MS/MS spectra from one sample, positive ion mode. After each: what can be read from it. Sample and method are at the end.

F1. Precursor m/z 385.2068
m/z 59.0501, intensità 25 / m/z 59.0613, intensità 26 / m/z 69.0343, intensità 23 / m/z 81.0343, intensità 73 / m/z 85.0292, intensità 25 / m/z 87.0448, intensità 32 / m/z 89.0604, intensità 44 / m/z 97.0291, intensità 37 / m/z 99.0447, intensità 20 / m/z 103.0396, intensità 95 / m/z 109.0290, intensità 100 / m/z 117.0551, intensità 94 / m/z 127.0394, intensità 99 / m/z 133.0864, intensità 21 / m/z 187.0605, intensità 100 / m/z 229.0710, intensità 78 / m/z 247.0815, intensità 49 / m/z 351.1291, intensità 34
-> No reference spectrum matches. No confident formula. Low-mass fragments fit 117.0551 C5H9O3+, 103.0396 C4H7O3+, 89.0604 C4H9O2+, 87.0448 C4H7O2+, 85.0292 C4H5O2+, 59.0613 C2H7N2+, 59.0501 C3H7O+. Retention time: 1.7 min.

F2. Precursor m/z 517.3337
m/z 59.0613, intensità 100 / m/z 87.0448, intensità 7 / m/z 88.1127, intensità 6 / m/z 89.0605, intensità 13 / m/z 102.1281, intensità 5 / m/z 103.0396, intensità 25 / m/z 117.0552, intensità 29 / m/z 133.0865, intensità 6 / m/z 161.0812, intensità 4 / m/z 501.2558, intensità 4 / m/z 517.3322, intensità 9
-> Tentative composition C22H49N2O11+. Another ion of the same compound would help confirm this. Confidence 0.53. Retention time: 1.7 min.
Peak assignments: 517.3322 = C22H49N2O11+ precursor | 133.0865 = C6H13O3+ | 117.0552 = C5H9O3+ | 103.0396 = C4H7O3+ | 102.1281 = C6H16N+ | 89.0605 = C4H9O2+ | 88.1127 = C5H14N+ | 87.0448 = C4H7O2+ | 59.0613 = C2H7N2+

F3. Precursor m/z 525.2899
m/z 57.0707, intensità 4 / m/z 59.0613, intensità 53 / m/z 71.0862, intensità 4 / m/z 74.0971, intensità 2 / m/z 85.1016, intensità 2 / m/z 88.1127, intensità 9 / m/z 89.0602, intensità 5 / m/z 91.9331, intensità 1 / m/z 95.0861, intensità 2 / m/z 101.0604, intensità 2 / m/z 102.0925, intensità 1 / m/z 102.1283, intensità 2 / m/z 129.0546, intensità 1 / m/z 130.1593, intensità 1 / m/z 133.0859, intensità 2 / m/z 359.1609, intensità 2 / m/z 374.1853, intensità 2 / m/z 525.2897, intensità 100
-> Tentative composition C22H46NaO12+. Another ion of the same compound would help confirm this. Retention time: 1.8 min.

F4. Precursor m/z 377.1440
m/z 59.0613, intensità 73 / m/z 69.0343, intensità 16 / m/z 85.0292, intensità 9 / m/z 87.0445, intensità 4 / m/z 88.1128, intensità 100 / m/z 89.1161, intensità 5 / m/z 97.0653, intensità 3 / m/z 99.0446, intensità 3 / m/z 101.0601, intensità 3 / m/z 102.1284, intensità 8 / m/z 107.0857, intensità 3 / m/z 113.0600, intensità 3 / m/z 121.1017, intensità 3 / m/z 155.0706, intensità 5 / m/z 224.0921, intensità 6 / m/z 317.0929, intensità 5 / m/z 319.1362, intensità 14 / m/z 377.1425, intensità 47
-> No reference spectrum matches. No confident formula. Low-mass fragments fit 102.1284 C6H16N+, 88.1128 C5H14N+, 85.0292 C4H5O2+, 59.0613 C2H7N2+. Retention time: 1.9 min.

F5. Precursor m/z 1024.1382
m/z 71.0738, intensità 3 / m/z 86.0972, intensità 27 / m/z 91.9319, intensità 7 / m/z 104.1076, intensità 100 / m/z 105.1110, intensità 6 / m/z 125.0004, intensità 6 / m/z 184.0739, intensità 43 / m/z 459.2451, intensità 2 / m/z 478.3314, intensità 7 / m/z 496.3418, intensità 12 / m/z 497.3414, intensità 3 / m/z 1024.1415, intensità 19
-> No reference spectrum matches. No confident formula. Low-mass fragments fit 104.1076 C5H14NO+, 86.0972 C5H12N+. Retention time: 3.9 min.

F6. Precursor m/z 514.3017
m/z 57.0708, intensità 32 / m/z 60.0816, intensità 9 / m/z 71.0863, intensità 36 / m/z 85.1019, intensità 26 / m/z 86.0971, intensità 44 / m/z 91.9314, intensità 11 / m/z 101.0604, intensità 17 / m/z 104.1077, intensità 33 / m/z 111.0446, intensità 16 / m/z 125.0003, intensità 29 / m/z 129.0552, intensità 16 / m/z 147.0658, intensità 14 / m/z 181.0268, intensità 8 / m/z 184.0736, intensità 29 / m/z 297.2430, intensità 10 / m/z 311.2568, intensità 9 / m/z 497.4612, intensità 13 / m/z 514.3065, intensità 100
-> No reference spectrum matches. No confident formula. Low-mass fragments fit 104.1077 C5H14NO+, 86.0971 C5H12N+, 85.1019 C6H13+, 71.0863 C5H11+, 60.0816 C3H10N+, 57.0708 C4H9+. Retention time: 4.4 min.

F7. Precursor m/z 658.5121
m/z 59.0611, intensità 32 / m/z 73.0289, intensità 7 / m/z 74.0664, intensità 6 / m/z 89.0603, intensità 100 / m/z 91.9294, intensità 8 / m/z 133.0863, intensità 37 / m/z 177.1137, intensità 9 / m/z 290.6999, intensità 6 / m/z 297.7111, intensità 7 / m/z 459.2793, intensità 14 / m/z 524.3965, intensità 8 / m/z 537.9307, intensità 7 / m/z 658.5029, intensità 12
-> Tentative composition C33H72NO11+. Confidence 0.72. Retention time: 6.3 min.
Peak assignments: 459.2793 = C20H43O11+ | 177.1137 = C8H17O4+ | 133.0863 = C6H13O3+ | 89.0603 = C4H9O2+ | 73.0289 = C3H5O2+
Candidates for C33H68O11 [M+NH4]+, with the chance of each: C13-Alcohol-10-ethoxylate, CCCCCCCCCCCCCOCCOCCOCCOCCOCCOCCOCCOCCOCCOCCO, p=22% | CCCCCCCCCCCC(C)OCCOCCOCCOCCOCCOCCOCCOCCOCCOCCO, p=16% | none of these, p=62%

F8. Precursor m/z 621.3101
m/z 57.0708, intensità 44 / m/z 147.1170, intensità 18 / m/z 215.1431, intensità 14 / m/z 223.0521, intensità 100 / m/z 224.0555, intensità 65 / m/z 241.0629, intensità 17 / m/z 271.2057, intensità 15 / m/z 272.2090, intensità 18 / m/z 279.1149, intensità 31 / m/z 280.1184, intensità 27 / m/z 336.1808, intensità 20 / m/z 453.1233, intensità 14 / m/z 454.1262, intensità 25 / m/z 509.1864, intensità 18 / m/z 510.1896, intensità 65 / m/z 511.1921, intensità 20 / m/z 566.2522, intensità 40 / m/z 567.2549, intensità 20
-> Composition C33H51O7P2+; not identified further. This scan alone may not settle the call. Retention time: 6.7 min.

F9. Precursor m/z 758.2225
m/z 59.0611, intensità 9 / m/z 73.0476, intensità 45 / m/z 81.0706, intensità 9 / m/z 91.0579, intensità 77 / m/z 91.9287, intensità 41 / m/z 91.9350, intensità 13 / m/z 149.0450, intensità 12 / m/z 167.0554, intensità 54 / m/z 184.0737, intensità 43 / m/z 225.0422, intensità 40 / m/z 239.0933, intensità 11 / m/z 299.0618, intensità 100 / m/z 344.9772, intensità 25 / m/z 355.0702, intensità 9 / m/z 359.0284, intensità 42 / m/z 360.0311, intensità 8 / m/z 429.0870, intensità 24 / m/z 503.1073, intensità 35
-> Likely siloxane background ion. Confidence 0.95. Retention time: 10.9 min.

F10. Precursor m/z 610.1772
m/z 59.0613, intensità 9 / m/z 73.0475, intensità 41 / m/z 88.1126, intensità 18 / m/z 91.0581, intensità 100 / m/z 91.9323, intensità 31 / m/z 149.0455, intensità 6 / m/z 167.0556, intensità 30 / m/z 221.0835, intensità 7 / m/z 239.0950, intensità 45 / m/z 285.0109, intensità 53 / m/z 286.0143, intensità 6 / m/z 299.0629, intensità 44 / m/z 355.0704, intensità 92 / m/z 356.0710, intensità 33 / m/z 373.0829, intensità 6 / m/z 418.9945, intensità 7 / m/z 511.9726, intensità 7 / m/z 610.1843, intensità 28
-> Likely siloxane background ion. Confidence 0.95. Retention time: 12.2 min.

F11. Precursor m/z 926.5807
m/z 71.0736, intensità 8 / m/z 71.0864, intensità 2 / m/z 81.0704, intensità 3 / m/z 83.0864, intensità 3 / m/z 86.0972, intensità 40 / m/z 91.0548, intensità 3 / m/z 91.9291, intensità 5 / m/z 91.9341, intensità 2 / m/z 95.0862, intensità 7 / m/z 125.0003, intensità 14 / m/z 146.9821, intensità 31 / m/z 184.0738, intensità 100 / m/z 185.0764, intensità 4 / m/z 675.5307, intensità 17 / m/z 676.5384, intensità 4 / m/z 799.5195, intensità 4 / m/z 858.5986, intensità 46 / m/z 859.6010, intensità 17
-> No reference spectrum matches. No confident formula. Low-mass fragments fit 95.0862 C7H11+, 86.0972 C5H12N+. Retention time: 13.2 min.

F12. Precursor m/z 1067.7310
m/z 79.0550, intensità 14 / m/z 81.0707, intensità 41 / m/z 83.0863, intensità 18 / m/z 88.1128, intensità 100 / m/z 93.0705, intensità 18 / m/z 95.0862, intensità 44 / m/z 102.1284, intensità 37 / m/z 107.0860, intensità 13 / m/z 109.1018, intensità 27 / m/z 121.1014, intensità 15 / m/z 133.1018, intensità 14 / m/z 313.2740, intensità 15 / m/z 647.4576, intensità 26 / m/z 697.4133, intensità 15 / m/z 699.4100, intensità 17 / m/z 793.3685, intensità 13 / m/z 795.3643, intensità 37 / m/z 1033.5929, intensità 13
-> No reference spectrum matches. No confident formula. Low-mass fragments fit 133.1018 C10H13+, 109.1018 C8H13+, 107.0860 C8H11+, 102.1284 C6H16N+, 95.0862 C7H11+, 93.0705 C7H9+, 88.1128 C5H14N+, 83.0863 C6H11+, 81.0707 C6H9+, 79.0550 C6H7+. Retention time: 14.9 min.

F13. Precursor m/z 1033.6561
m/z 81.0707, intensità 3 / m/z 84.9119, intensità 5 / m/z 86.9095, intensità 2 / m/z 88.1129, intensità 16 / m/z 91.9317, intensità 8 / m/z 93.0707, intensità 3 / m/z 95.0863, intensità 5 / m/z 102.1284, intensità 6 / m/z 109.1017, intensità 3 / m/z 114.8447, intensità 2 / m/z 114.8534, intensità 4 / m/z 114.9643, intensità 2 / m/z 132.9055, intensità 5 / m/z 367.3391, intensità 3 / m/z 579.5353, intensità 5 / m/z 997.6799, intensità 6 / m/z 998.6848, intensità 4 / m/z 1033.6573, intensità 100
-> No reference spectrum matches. No confident formula. Neutral losses: HCl to 997.6799. Low-mass fragments fit 109.1017 C8H13+, 102.1284 C6H16N+, 95.0863 C7H11+, 93.0707 C7H9+, 88.1129 C5H14N+, 81.0707 C6H9+. Retention time: 15.8 min.

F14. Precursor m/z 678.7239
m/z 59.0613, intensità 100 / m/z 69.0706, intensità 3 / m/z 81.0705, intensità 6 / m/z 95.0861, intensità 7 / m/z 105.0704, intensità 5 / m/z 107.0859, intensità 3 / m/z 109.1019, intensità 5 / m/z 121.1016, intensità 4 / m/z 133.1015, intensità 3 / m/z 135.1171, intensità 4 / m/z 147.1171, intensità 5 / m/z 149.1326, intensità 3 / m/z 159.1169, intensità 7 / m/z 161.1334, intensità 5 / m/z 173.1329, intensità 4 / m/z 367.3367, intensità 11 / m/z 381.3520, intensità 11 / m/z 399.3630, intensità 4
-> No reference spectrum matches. Formula candidates: C44H92N3O+, score 0.09. Low-mass fragments fit 161.1334 C12H17+, 109.1019 C8H13+, 95.0861 C7H11+, 81.0705 C6H9+, 59.0613 C2H7N2+. Retention time: 16.7 min.

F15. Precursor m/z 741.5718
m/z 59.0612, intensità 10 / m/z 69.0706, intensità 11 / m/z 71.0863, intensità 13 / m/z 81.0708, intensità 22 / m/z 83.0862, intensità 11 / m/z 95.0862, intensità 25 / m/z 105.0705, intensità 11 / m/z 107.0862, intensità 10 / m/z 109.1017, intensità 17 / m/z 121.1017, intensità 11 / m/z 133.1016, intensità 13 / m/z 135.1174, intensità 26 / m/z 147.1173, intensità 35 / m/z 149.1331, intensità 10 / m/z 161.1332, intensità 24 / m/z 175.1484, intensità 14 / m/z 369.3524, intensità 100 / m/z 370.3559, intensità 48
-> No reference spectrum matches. No confident formula. Low-mass fragments fit 161.1332 C12H17+, 149.1331 C11H17+, 135.1174 C10H15+, 121.1017 C9H13+, 109.1017 C8H13+, 107.0862 C8H11+, 105.0705 C8H9+, 95.0862 C7H11+, 83.0862 C6H11+, 81.0708 C6H9+, 71.0863 C5H11+, 69.0706 C5H9+, 59.0612 C2H7N2+. Retention time: 16.8 min.

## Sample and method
Organism or sample type: Homo sapiens
Acquired on: Q-Exactive
Study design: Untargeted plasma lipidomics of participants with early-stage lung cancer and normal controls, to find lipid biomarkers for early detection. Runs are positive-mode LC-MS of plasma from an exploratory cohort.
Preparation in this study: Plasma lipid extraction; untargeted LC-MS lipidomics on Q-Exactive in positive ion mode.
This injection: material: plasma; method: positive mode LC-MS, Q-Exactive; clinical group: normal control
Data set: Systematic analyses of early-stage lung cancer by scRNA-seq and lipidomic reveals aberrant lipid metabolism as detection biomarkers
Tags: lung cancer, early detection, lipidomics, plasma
